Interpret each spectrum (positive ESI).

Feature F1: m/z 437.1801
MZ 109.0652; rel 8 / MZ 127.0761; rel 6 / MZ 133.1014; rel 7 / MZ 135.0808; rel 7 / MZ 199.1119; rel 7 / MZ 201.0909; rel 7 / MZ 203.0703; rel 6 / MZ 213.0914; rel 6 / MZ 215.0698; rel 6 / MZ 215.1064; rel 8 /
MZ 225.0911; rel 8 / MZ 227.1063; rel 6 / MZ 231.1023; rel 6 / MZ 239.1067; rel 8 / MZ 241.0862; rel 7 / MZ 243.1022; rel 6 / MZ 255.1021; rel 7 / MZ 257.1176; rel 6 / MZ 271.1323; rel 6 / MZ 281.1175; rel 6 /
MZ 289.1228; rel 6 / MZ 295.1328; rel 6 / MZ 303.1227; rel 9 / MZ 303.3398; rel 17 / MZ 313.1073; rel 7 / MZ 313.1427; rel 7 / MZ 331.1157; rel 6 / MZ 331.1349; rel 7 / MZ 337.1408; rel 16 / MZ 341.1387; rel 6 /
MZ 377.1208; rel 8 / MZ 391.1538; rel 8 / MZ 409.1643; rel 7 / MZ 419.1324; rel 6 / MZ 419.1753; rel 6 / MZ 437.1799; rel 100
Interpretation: Tentative composition C22H29O9+. This ion alone may not settle the call. Retention 7.6 min.

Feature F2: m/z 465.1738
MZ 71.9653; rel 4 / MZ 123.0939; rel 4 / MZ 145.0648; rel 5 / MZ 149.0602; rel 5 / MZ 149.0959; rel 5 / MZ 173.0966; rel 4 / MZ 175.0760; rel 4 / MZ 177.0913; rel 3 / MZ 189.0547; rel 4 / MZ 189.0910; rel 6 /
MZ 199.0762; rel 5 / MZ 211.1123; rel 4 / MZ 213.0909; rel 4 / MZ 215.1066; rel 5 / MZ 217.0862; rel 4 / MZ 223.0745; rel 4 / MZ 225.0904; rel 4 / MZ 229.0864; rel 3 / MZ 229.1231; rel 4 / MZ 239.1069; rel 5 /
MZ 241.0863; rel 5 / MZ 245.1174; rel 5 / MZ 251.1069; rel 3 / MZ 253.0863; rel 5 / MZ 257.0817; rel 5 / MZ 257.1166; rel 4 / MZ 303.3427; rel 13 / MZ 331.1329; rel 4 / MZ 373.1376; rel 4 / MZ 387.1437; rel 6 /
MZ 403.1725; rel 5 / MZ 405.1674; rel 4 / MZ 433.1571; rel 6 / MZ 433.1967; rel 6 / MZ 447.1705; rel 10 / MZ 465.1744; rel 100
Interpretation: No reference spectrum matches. No confident formula. Retention 7.6 min.

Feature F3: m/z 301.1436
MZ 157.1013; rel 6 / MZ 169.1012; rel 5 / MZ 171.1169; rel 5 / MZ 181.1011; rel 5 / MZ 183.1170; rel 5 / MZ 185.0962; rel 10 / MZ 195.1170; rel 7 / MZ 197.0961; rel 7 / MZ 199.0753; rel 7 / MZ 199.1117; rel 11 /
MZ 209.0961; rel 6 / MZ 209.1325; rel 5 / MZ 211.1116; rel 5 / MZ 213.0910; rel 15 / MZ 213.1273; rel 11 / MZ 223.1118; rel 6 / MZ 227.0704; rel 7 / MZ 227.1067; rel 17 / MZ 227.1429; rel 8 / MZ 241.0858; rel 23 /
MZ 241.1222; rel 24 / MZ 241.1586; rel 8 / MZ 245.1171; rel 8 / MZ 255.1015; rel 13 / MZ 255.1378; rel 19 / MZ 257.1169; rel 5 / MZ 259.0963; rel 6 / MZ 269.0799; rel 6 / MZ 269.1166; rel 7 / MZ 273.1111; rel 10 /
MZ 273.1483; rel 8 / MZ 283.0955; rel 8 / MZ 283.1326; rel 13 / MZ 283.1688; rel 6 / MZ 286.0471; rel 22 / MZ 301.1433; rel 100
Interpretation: The ion is C18H21O4+. Retention 7.6 min.

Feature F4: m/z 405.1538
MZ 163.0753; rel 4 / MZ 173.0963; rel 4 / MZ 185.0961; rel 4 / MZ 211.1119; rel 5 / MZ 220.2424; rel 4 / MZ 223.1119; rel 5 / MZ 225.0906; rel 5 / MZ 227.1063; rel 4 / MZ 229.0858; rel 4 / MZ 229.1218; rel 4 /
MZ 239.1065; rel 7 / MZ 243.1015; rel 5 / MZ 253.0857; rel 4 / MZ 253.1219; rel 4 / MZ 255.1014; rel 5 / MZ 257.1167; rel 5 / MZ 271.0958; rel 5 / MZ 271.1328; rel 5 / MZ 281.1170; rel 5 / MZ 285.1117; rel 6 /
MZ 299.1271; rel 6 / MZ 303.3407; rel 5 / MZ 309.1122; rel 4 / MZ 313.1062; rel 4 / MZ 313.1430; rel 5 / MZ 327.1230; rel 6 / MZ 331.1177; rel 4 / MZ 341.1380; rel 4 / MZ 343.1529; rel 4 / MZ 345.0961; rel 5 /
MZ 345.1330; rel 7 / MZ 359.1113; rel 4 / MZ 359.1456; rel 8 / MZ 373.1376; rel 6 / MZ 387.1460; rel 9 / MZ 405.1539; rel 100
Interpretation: Tentative composition C21H25O8+. Retention 7.6 min.

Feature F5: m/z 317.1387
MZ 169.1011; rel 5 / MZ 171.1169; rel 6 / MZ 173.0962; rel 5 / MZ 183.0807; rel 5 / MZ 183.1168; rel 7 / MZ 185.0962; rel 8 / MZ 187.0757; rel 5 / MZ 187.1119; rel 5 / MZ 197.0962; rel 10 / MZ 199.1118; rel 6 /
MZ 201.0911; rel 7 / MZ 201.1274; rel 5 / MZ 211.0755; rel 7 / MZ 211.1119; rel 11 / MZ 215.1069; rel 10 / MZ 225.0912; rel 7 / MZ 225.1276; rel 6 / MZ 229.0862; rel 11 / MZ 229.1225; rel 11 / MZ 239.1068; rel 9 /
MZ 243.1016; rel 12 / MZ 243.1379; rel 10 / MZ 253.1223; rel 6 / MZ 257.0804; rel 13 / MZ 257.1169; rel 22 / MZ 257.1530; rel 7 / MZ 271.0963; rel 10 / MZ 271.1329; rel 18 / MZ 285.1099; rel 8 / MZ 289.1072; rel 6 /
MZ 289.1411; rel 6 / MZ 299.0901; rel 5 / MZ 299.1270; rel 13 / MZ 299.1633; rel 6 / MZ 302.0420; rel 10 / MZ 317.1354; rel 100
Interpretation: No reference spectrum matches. No confident formula. Losses from the precursor: C2H4 to 289.1072, CH2O2 + H2O to 253.1223, C2H2O3 to 243.1379, C5H8O4 to 185.0962. Small ions: 171.1169 C13H15+, 169.1011 C13H13+. Retention 7.6 min.

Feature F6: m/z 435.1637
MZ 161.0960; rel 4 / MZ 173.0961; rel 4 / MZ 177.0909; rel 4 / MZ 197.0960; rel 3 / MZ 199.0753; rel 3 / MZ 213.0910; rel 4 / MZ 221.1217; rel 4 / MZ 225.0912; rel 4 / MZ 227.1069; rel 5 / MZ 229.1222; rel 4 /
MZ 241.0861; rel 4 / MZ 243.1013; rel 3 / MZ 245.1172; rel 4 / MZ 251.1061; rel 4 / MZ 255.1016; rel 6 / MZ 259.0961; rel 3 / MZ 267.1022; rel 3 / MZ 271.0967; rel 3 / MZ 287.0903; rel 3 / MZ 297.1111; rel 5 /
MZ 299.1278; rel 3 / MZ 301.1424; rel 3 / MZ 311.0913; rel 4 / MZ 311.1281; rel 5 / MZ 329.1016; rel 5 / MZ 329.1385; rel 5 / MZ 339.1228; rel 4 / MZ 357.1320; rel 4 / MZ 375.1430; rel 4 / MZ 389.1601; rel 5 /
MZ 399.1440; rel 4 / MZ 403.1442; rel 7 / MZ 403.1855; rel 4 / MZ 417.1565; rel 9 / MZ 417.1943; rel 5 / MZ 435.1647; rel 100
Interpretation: Tentative composition C22H27O9+. A better scan would help confirm this. Retention 7.5 min.
Annotated peaks: 435.1647 C22H27O9+ precursor | 417.1565 C22H25O8+ (loss of H2O) | 399.1440 C22H23O7+ (loss of 2 H2O) | 389.1601 C21H25O7+ (loss of CH2O2) | 339.1228 C20H19O5+ (loss of C2H8O4) | 329.1385 C19H21O5+ | 311.1281 C19H19O4+ | 299.1278 C18H19O4+ | 271.0967 C16H15O4+ | 267.1022 C17H15O3+ | 255.1016 C16H15O3+ | 245.1172 C15H17O3+ | 241.0861 C15H13O3+ | 227.1069 C15H15O2+ | 225.0912 C15H13O2+ | 213.0910 C14H13O2+ | 199.0753 C13H11O2+ | 197.0960 C14H13O+ | 177.0909 C11H13O2+ | 173.0961 C12H13O+ | 161.0960 C11H13O+

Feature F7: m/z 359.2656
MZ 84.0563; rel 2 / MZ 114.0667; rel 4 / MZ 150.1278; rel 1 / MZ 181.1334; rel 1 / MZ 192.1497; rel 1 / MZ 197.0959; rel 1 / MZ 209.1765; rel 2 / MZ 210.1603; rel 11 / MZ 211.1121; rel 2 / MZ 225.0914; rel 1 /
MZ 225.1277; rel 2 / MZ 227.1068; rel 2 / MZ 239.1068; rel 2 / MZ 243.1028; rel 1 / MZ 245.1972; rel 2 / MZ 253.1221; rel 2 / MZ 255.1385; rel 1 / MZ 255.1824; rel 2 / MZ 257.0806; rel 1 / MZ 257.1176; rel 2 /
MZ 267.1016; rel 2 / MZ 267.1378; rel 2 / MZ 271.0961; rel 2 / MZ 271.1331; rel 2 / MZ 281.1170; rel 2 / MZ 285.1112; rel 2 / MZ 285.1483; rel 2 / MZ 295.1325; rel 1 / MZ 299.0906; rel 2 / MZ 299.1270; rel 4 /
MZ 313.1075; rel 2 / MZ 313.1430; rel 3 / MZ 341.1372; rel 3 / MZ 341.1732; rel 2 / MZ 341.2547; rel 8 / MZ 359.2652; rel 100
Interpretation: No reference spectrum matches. Formula candidates: C17H35N4O4+, score 0.63. The first would be C17H34N4O4 as [M+H]+. If C17H35N4O4+: main product ions: 341.2547 C17H33N4O3+, 255.1824 C12H23N4O2+, 245.1972 C11H25N4O2+, 210.1603 C11H20N3O+, 209.1765 C11H21N4+, 192.1497 C11H18N3+, 181.1334 C10H17N2O+, 150.1278 C10H16N+, 114.0667 C4H8N3O+, 84.0563 C3H6N3+. Retention 7.8 min.

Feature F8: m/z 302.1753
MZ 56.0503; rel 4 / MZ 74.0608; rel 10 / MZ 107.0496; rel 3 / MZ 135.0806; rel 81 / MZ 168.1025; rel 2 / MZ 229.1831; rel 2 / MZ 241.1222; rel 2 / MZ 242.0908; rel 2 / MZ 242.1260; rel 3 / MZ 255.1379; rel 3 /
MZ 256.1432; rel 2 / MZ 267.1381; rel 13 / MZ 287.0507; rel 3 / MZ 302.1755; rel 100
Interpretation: [M+H]+ of C18H23NO3, probably 4-[2-[4-(3-amino-2-hydroxypropoxy)phenyl]propan-2-yl]phenol, CC(C)(c1ccc(O)cc1)c1ccc(OCC(O)CN)cc1. Retention 7.7 min.
Annotated peaks: 302.1755 C18H24NO3+ precursor | 267.1381 C18H19O2+ (loss of H2O + NH3) | 135.0806 C9H11O+ (piece *C(C)(C)c1ccc(O)cc1) | 74.0608 C3H8NO+ | 56.0503 C3H6N+
Possible structures for C18H23NO3 [M+H]+ (probability): 4-[2-[4-(3-amino-2-hydroxypropoxy)phenyl]propan-2-yl]phenol, CC(C)(c1ccc(O)cc1)c1ccc(OCC(O)CN)cc1: 72% | other: 28%

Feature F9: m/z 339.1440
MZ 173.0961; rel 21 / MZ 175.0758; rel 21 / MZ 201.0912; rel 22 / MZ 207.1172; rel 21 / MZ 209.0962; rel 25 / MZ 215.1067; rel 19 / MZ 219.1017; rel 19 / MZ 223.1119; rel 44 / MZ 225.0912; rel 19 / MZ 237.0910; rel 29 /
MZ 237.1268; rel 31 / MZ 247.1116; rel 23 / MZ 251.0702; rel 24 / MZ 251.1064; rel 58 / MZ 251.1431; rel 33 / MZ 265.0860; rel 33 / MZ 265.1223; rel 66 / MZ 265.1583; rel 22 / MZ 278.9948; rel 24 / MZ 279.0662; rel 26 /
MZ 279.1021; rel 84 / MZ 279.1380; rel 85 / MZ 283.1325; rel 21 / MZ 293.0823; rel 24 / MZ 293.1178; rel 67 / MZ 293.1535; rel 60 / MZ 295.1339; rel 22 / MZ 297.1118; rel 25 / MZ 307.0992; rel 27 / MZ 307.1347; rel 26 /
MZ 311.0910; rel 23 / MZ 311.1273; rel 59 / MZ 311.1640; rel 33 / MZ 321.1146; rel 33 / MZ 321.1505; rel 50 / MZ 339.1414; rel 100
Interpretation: The ion is C17H23O7+. This ion alone may not settle the call. Retention 7.5 min.

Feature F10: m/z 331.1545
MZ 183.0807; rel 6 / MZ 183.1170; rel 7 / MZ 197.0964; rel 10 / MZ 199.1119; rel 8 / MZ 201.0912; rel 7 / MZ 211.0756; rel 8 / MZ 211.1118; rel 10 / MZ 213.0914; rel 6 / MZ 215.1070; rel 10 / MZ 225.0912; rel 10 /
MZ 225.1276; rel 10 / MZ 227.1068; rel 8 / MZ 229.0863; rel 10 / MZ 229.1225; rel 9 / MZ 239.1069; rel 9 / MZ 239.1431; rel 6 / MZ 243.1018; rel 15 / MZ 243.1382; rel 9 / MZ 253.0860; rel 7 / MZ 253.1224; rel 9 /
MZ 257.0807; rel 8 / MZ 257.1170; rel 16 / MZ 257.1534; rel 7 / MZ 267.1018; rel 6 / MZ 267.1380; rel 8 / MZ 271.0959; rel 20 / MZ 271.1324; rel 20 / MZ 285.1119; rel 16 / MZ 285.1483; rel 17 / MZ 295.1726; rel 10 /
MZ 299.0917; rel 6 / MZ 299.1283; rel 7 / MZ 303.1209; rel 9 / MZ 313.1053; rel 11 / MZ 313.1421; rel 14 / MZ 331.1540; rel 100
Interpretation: The ion is C19H23O5+. Possibly formed in the source. Retention 7.5 min.
Annotated peaks: 331.1540 C19H23O5+ precursor | 299.1283 C18H19O4+ (loss of CH4O) | 267.1380 C18H19O2+ (loss of CH2O2 + H2O) | 267.1018 C17H15O3+ (loss of C2H8O2) | 257.0807 C15H13O4+ (loss of C4H10O) | 253.1224 C17H17O2+ (loss of C2H6O3) | 253.0860 C16H13O3+ (loss of C3H10O2) | 243.1382 C16H19O2+ (loss of C3H4O3) | 243.1018 C15H15O3+ (loss of C4H8O2) | 239.1431 C17H19O+ (loss of C2H4O4) | 239.1069 C16H15O2+ (loss of C3H8O3) | 229.1225 C15H17O2+ | 229.0863 C14H13O3+ | 227.1068 C15H15O2+ | 225.1276 C16H17O+ | 225.0912 C15H13O2+ | 215.1070 C14H15O2+ | 213.0914 C14H13O2+ | 211.1118 C15H15O+ | 211.0756 C14H11O2+ | 201.0912 C13H13O2+ | 199.1119 C14H15O+ | 197.0964 C14H13O+ | 183.1170 C14H15+ | 183.0807 C13H11O+

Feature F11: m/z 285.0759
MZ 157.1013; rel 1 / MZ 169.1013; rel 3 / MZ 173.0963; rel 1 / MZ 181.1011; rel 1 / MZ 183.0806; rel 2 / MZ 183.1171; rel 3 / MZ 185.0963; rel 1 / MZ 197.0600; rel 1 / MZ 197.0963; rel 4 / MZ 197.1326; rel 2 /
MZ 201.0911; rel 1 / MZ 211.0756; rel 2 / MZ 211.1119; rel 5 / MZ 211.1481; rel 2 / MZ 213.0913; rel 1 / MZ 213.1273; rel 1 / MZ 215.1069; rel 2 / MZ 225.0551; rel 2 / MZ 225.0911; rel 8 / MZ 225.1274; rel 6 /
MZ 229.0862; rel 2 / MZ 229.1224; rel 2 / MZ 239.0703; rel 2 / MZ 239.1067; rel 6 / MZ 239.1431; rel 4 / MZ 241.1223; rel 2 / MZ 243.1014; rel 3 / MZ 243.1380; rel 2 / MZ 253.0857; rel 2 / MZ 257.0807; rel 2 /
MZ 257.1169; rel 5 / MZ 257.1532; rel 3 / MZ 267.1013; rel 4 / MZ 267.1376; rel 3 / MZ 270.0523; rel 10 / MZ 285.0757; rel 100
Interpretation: Likely formula C16H12O5 ([M+H]+, ion C16H13O5+). Retention 7.5 min.

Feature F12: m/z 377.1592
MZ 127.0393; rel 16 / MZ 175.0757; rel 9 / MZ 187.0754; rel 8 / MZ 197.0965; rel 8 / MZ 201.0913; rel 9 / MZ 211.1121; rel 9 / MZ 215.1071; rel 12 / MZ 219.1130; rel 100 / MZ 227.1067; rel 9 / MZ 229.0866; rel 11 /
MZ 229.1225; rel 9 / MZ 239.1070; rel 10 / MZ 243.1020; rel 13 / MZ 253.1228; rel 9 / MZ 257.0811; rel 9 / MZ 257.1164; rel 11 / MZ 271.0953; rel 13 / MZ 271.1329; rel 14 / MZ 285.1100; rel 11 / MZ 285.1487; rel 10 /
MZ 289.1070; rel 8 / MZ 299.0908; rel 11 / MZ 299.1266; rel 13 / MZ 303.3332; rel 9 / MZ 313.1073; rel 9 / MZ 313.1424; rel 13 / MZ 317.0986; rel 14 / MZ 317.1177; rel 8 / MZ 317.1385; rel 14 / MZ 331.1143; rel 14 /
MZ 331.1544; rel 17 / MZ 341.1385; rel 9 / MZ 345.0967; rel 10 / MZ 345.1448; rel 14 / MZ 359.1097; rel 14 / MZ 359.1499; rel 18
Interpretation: The ion is C20H25O7+. A better scan would help confirm this. Retention 7.5 min.

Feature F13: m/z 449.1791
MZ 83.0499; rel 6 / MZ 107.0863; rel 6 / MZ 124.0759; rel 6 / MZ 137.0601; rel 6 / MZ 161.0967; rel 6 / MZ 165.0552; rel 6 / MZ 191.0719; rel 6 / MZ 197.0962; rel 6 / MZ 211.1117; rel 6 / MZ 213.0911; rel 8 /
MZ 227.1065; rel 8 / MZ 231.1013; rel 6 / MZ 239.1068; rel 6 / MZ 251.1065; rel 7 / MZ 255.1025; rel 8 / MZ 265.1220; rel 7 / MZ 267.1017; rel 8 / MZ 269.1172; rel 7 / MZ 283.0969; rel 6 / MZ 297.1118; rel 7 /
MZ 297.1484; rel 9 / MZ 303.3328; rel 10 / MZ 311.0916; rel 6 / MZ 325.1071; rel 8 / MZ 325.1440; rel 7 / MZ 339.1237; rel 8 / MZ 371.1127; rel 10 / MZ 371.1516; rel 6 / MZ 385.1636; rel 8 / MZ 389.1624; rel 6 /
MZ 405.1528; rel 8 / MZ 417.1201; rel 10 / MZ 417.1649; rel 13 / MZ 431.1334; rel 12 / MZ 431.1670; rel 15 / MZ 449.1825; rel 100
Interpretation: Tentative composition C23H29O9+. A better scan would help confirm this. Retention 7.5 min.

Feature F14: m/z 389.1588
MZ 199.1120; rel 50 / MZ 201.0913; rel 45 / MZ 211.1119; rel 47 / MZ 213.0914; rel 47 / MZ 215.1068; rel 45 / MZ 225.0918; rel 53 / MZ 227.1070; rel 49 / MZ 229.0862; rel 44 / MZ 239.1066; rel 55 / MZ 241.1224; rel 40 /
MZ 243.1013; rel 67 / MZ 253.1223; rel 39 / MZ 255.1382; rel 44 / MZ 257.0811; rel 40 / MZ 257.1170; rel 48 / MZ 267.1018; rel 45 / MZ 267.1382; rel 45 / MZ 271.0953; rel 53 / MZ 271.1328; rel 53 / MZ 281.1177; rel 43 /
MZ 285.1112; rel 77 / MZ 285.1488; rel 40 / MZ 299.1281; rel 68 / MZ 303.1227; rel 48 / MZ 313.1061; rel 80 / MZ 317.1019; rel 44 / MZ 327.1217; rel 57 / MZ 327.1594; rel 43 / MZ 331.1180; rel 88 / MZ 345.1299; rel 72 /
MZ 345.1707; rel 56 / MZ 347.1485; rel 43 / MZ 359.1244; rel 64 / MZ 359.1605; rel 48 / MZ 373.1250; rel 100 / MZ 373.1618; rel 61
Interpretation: Reads as metal adduct ion. Retention 7.5 min.

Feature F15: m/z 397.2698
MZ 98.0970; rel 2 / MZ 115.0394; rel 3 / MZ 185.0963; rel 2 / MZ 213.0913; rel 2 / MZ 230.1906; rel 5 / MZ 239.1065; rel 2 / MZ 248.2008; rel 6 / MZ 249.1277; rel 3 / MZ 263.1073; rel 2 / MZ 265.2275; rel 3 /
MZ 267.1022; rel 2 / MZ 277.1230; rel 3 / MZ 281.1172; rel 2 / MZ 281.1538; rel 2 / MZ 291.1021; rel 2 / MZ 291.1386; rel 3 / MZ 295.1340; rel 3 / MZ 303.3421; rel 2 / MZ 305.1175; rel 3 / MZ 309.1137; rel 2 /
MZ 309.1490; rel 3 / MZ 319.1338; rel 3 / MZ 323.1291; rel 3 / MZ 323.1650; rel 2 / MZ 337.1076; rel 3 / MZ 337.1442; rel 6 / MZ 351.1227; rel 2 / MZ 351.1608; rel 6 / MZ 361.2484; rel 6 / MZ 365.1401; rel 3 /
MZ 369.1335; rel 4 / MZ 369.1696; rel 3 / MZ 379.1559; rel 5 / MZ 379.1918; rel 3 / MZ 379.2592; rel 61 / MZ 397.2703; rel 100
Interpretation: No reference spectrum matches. Formula candidates: C21H37N2O5+, score 0.88. The first would be C21H36N2O5 as [M+H]+. If C21H37N2O5+: fragment formulas: 379.2592 C21H35N2O4+, 265.2275 C16H29N2O+, 248.2008 C16H26NO+, 230.1906 C16H24N+, 115.0394 C5H7O3+. Retention 7.6 min.

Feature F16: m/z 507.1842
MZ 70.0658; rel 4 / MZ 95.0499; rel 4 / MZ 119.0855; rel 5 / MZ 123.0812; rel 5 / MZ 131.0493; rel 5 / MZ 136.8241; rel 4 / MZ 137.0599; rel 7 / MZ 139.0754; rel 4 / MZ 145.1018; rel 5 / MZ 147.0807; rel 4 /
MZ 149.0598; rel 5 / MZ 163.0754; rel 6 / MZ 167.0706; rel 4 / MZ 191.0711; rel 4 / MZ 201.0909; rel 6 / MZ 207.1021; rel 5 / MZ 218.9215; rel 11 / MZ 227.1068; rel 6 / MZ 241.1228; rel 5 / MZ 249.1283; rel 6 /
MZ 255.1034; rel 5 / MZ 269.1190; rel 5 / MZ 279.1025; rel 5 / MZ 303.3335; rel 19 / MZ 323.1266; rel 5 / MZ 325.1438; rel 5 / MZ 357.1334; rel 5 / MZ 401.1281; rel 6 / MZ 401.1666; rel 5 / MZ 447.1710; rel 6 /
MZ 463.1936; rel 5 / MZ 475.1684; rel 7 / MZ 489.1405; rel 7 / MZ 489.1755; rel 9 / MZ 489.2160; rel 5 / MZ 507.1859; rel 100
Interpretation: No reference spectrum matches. No confident formula. Losses from the precursor: H2O to 489.1755. Small ions: 145.1018 C11H13+, 123.0812 C8H11O+, 119.0855 C9H11+, 95.0499 C6H7O+, 70.0658 C4H8N+. Possible markers: 70.0658 (proline immonium). Retention 7.6 min.

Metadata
Listed for the study as a whole: Synechococcus, environmental samples
Instrument: Orbitrap QExactive HF
Preparation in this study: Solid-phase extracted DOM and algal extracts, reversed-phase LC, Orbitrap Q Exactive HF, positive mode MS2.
Study design: Interlaboratory comparison of LC-MS/MS analysis of marine dissolved organic matter and algal extracts. Samples include algal extract, a marine DOM mixture, and their mixtures at different ratios, with blanks and QC.
Sample: material: marine DOM
Title: DOM Interlab-LCMS 2021 - lab15
Keywords: DOM, Interlab Study
